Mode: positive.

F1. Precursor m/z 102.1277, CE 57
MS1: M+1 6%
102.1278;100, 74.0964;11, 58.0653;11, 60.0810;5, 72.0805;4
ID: [M+H]+ of C6H15N, probably Triethylamine, CCN(CC)CC. Class: Organonitrogen compounds. tR 7.2 min.
Peak assignments: m/z 58.0653 C3H8N+ (loss of C3H8); m/z 60.0810 C3H10N+ (loss of C3H6); m/z 72.0805 C4H10N+ (loss of C2H6); m/z 74.0964 C4H12N+ (loss of C2H4); m/z 102.1278 C6H16N+ precursor
Ranked candidates for C6H15N [M+H]+: Triethylamine, CCN(CC)CC, p=0.76; none of these, p=0.24

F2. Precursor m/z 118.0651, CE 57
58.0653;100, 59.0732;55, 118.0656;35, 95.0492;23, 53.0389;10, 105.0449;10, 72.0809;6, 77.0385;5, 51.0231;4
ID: The ion is C8H8N+. The spectrum may be mixed. tR 7.2 min.

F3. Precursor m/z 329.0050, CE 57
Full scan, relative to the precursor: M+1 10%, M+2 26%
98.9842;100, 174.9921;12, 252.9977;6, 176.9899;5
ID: Tentative composition C9H19Cl3O4P+. What was isolated is the M+2 isotope of that ion. tR 7.2 min.

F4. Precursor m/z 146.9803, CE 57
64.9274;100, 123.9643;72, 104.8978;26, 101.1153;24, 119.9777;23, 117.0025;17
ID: Likely inorganic or metal-containing ion. tR 7.2 min.

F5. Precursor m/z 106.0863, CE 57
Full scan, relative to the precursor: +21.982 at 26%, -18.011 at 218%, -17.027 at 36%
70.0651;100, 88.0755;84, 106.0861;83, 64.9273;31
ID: [M+H]+ of C4H11NO2, probably Diethanolamine, OCCNCCO. Class: Organonitrogen compounds. tR 7.2 min.
Peak assignments: m/z 70.0651 C4H8N+ (loss of 2 H2O); m/z 88.0755 C4H10NO+ (loss of H2O); m/z 106.0861 C4H12NO2+ precursor
Ranked candidates for C4H11NO2 [M+H]+: Diethanolamine, OCCNCCO, p=0.87; none of these, p=0.13

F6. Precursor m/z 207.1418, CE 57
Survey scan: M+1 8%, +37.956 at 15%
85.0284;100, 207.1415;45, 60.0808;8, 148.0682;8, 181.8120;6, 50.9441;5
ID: No formula scored well. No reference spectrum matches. tR 7.2 min.

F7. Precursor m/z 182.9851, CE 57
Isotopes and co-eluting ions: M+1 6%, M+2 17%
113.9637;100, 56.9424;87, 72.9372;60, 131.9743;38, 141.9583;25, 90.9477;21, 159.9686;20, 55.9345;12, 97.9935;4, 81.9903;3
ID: Likely inorganic or metal-containing ion. tR 7.2 min.

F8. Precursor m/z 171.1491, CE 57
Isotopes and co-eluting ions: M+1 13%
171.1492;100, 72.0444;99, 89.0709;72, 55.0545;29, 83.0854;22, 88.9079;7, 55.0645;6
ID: [M+H]+ of C9H18N2O, probably 3-Cyclohexyl-1,1-dimethylurea, CN(C)C(=O)NC1CCCCC1. tR 7.2 min.
Peak assignments: m/z 55.0545 C4H7+ (loss of C5H12N2O); m/z 72.0444 C3H6NO+ (loss of C6H13N); m/z 83.0854 C6H11+ (*C1CCCCC1); m/z 89.0709 C3H9N2O+ (loss of C6H10); m/z 171.1492 C9H19N2O+ precursor
Ranked candidates for C9H18N2O [M+H]+: 3-Cyclohexyl-1,1-dimethylurea, CN(C)C(=O)NC1CCCCC1, p=0.71; none of these, p=0.29

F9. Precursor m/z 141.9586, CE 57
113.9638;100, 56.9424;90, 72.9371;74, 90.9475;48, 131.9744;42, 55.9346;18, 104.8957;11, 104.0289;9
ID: Likely inorganic or metal-containing ion. tR 7.3 min.

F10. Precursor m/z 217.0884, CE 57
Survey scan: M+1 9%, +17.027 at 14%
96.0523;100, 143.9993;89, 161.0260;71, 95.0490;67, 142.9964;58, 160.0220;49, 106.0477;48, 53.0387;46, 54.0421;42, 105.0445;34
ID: Reads as magnesium adduct ion (MgC4H16N3O4Na+). tR 7.3 min.

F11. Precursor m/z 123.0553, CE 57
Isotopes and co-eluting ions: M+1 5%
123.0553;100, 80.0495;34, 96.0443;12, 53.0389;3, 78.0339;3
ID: [M+H]+ of C6H6N2O, probably Nicotinamide, NC(=O)c1cccnc1. Class: Pyridines and derivatives. tR 7.3 min.
Peak assignments: m/z 53.0389 C4H5+ (loss of C2H2N2O); m/z 78.0339 C5H4N+ (loss of CH3NO); m/z 80.0495 C5H6N+ (loss of HNCO); m/z 96.0443 C5H6NO+ (loss of HCN); m/z 123.0553 C6H7N2O+ precursor
Ranked candidates for C6H6N2O [M+H]+: Nicotinamide, NC(=O)c1cccnc1, p=0.89; none of these, p=0.11

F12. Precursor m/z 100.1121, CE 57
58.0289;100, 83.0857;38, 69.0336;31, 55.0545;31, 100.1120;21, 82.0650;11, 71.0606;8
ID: The ion is C6H14N+. The spectrum may be mixed. tR 7.3 min.

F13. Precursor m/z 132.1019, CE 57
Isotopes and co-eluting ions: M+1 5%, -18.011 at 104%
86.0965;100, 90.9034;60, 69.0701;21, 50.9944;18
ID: Ion C6H14NO2+, likely [M+H]+ of C6H13NO2; structure open. Class: Carboxylic acids and derivatives. tR 7.3 min.
Peak assignments: m/z 69.0701 C5H9+ (loss of CH5NO2); m/z 86.0965 C5H12N+ (loss of CH2O2)
Ranked candidates for C6H13NO2 [M+H]+: Isoleucine, CCC(C)C(N)C(=O)O, p=0.27; Norleucine, CCCCC(N)C(=O)O, p=0.06; Leucine, CC(C)CC(N)C(=O)O, p=0.05; none of these, p=0.62

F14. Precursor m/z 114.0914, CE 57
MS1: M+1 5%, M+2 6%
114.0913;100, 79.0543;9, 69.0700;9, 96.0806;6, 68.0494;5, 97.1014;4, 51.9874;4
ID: Tentatively Caprolactam, OC1=NCCCCC1 or a related isomer (C6H11NO, [M+H]+). tR 7.3 min.
Peak assignments: m/z 68.0494 C4H6N+ (loss of C2H6O); m/z 69.0700 C5H9+ (loss of CH3NO); m/z 79.0543 C6H7+ (loss of H2O + NH3); m/z 96.0806 C6H10N+ (loss of H2O); m/z 114.0913 C6H12NO+ precursor
Ranked candidates for C6H11NO [M+H]+: Caprolactam, OC1=NCCCCC1, p=0.34; 2-iminocyclohexan-1-ol, N=C1CCCCC1O, p=0.11; Cyclohexanone oxime, ON=C1CCCCC1, p=0.08; 3-iminocyclohexan-1-ol, N=C1CCCC(O)C1, p=0.04; none of these, p=0.43

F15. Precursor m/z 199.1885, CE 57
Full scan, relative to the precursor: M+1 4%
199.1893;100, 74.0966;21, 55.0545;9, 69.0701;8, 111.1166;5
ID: [M+H]+ of C12H23NO, probably Azacyclotridecan-2-one, O=C1CCCCCCCCCCCN1. What was isolated is the M+1 isotope of that ion. tR 7.3 min.

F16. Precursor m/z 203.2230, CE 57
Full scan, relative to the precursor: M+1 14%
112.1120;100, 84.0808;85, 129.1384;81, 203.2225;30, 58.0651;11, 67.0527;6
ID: Tentatively Spermine, NCCCNCCCCNCCCN (C10H26N4, [M+H]+). Class: Organonitrogen compounds. tR 7.3 min.
Peak assignments: m/z 58.0651 C3H8N+ (loss of C7H19N3); m/z 84.0808 C5H10N+ (loss of C5H17N3); m/z 129.1384 C7H17N2+ (loss of C3H10N2); m/z 203.2225 C10H27N4+ precursor
Ranked candidates for C10H26N4 [M+H]+: Spermine, NCCCNCCCCNCCCN, p=0.69; none of these, p=0.31

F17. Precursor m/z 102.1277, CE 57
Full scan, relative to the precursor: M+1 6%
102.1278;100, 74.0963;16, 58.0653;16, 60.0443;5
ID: Ion C6H16N+, likely [M+H]+ of C6H15N; structure open. Class: Organonitrogen compounds. tR 7.3 min.
Peak assignments: m/z 58.0653 C3H8N+ (loss of C3H8); m/z 74.0963 C4H12N+ (loss of C2H4); m/z 102.1278 C6H16N+ precursor
Ranked candidates for C6H15N [M+H]+: Triethylamine, CCN(CC)CC, p=0.41; hexylamine, CCCCCCN, p=0.26; 1,3-Dimethylbutylamine, CC(C)CC(C)N, p=0.05; none of these, p=0.28

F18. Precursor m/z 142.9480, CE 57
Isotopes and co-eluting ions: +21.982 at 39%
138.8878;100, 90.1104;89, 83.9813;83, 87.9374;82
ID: Likely inorganic or metal-containing ion. tR 7.3 min.

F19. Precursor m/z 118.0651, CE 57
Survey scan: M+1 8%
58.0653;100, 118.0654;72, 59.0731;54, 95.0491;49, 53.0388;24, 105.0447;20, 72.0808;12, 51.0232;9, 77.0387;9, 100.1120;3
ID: The ion is C8H8N+. tR 7.3 min.

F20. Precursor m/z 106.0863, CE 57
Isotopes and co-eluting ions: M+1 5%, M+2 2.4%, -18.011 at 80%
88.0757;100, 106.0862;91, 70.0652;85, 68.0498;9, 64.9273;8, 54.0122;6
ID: [M+H]+ of C4H11NO2, probably Diethanolamine, OCCNCCO. Class: Organonitrogen compounds. tR 7.3 min.
Peak assignments: m/z 70.0652 C4H8N+ (loss of 2 H2O); m/z 88.0757 C4H10NO+ (loss of H2O); m/z 106.0862 C4H12NO2+ precursor
Ranked candidates for C4H11NO2 [M+H]+: Diethanolamine, OCCNCCO, p=0.87; none of these, p=0.13

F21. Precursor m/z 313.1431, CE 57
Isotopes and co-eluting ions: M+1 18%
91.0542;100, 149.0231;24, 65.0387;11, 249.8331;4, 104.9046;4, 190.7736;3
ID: [M+H]+ of C19H20O4; probably Benzyl butyl phthalate, CCCCOC(=O)c1ccccc1C(=O)OCc1ccccc1 or a near isomer. Class: Benzene and substituted derivatives. tR 7.3 min.
Peak assignments: m/z 65.0387 C5H5+; m/z 91.0542 C7H7+; m/z 149.0231 C8H5O3+ (loss of C11H16O)
Ranked candidates for C19H20O4 [M+H]+: Benzyl butyl phthalate, CCCCOC(=O)c1ccccc1C(=O)OCc1ccccc1, p=0.84; none of these, p=0.16

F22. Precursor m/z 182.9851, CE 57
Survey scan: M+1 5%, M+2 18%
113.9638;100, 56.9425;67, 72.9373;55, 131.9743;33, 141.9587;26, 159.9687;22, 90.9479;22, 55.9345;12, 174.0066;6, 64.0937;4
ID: Likely inorganic or metal-containing ion. tR 7.3 min.

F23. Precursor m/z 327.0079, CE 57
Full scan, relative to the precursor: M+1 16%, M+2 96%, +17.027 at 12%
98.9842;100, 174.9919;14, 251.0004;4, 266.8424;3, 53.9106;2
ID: Tentative composition C9H19Cl3O4P+. tR 7.3 min.
Ranked candidates for C9H18Cl3O4P [M+H]+: Tris(2-chloropropyl) phosphate, CC(Cl)COP(=O)(OCC(C)Cl)OCC(C)Cl, p=0.38; Tris(1-chloro-2-propyl)phosphate, CC(CCl)OP(=O)(OC(C)CCl)OC(C)CCl, p=0.17; bis(1-chloropropan-2-yl) 2-chloropropyl phosphate, CC(Cl)COP(=O)(OC(C)CCl)OC(C)CCl, p=0.06; 1-chloropropan-2-yl bis(2-chloropropyl) phosphate, CC(Cl)COP(=O)(OCC(C)Cl)OC(C)CCl, p=0.04; Tris(3-chloropropyl) phosphate, O=P(OCCCCl)(OCCCCl)OCCCCl, p=0.04; none of these, p=0.31

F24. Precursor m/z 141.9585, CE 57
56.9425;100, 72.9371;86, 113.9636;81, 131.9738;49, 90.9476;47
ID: Likely inorganic or metal-containing ion. tR 7.3 min.

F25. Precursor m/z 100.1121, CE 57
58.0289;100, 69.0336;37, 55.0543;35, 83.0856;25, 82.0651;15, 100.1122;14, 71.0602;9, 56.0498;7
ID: The ion is C6H14N+. The spectrum may be mixed. tR 7.3 min.

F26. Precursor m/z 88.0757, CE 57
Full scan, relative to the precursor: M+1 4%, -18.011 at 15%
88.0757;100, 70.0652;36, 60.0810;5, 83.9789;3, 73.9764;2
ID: Ion C4H10NO+, likely [M+H]+ of C4H9NO; structure open. tR 7.4 min.
Peak assignments: m/z 60.0810 C3H10N+ (loss of CO); m/z 70.0652 C4H8N+ (loss of H2O); m/z 88.0757 C4H10NO+ precursor
Ranked candidates for C4H9NO [M+H]+: 2-(1-Aziridinyl)ethanol, OCCN1CC1, p=0.14; 2-aminobut-3-en-2-ol, C=CC(C)(N)O, p=0.04; (1-methylaziridin-2-yl)methanol, CN1CC1CO, p=0.04; none of these, p=0.78

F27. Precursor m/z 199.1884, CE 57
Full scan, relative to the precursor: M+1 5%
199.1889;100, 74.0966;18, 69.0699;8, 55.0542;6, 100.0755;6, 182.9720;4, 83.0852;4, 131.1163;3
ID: Tentative composition C12H24NO+. What was isolated is the M+1 isotope of that ion. tR 7.4 min.

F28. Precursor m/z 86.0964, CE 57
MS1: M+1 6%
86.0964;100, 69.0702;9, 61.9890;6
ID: The ion is C5H12N+. A better scan would help confirm this. tR 7.4 min.
Peak assignments: m/z 69.0702 C5H9+ (loss of NH3); m/z 86.0964 C5H12N+ precursor

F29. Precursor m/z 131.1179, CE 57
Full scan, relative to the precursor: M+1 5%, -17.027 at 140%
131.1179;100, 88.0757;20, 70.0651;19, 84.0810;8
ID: Ion C6H15N2O+, likely [M+H]+ of C6H14N2O; structure open. tR 7.4 min.
Peak assignments: m/z 70.0651 C4H8N+ (loss of C2H7NO); m/z 84.0810 C5H10N+ (loss of CH5NO); m/z 88.0757 C4H10NO+ (loss of C2H5N); m/z 131.1179 C6H15N2O+ precursor
Ranked candidates for C6H14N2O [M+H]+: 1-Piperazineethanol, OCCN1CCNCC1, p=0.26; none of these, p=0.74

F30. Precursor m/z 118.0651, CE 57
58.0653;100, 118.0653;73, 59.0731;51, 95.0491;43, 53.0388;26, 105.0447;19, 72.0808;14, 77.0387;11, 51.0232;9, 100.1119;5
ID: The ion is C8H8N+. The spectrum may be mixed. tR 7.4 min.

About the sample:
Instrument: Thermo Q Exactive HF hybrid Orbitrap
Run details: run type: blank
Project: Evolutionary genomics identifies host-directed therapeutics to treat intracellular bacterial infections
